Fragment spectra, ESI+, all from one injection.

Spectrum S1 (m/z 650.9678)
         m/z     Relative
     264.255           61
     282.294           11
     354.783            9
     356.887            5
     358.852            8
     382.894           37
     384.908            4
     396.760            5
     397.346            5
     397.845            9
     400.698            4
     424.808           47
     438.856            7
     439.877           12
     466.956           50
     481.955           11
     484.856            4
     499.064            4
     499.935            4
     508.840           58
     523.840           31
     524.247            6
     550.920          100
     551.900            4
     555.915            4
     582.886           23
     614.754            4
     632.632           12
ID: Likely inorganic or metal-containing ion. Estimated probability 0.65. Retention time: 2518 s.

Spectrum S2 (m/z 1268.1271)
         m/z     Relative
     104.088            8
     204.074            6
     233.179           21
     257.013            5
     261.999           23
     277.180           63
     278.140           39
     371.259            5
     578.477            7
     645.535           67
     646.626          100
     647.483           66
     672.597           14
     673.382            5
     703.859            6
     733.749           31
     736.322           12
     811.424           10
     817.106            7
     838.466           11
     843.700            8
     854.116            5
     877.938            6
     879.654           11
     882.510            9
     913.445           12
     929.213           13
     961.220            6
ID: Ion formula probably C86H148NaO4+. This ion alone may not settle the call. Some main peaks are unassigned, so the spectrum may be mixed. Retention time: 2518 s.

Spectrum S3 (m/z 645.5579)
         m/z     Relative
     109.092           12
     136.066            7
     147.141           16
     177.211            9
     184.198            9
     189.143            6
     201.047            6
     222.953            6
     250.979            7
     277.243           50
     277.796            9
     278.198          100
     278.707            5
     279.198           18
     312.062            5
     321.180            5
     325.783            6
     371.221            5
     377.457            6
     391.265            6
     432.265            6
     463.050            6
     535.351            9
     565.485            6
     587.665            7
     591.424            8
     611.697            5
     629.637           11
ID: Ion formula probably C43H74NaO2+. This scan alone may not settle the call. Some main peaks are unassigned, so the spectrum may be mixed. Retention time: 2517 s.

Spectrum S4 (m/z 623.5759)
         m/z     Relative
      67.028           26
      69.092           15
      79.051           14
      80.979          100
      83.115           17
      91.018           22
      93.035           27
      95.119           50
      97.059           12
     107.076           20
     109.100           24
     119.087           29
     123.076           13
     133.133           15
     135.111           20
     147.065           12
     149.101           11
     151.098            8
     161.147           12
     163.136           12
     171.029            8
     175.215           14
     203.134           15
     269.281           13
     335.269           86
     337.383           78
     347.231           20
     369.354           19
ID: Ion formula probably C43H75O2+. Some main peaks are unassigned, so the spectrum may be mixed. Retention time: 2518 s.

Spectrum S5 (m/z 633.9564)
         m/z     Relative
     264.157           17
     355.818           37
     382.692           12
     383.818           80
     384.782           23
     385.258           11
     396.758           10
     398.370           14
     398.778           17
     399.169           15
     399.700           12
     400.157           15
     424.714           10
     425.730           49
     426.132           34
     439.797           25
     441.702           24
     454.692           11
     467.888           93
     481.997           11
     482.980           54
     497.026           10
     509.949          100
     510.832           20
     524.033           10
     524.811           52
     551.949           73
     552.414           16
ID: Likely inorganic or metal-containing ion. Estimated probability 0.65. Retention time: 2517 s.

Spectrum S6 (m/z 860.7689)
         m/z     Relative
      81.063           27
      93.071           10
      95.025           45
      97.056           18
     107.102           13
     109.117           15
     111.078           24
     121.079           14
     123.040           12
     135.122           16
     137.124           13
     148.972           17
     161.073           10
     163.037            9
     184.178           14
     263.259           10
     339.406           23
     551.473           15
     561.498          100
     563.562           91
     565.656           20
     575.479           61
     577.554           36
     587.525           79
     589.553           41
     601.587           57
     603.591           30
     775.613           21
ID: Ion formula probably C54H102NO6+. Retention time: 2518 s.

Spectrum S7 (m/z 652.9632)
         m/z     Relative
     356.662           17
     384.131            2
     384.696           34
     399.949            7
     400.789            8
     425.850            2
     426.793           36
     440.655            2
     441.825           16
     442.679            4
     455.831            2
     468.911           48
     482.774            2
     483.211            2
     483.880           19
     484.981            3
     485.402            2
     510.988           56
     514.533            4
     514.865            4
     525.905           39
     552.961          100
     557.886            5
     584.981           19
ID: Likely inorganic or metal-containing ion. Estimated probability 0.65. Retention time: 2518 s.

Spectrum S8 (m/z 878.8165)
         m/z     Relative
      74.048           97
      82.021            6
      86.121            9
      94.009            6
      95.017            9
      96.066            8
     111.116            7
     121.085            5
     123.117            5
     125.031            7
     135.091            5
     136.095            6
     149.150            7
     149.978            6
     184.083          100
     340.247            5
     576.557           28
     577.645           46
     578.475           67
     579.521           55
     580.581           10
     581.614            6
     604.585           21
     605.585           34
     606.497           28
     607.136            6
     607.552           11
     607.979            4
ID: Ion formula probably C55H108NO6+. Retention time: 2518 s.

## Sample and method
Source: Homo sapiens
Acquired on: Orbitrap Eclipse
Preparation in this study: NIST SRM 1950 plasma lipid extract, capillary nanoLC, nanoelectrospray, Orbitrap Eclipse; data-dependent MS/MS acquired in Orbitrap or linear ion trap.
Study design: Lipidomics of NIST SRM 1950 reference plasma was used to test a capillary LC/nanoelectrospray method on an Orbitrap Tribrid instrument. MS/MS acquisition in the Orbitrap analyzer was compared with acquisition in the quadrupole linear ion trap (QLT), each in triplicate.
This injection: material: plasma (NIST SRM 1950 reference material); method: MS/MS in quadrupole linear ion trap
Title: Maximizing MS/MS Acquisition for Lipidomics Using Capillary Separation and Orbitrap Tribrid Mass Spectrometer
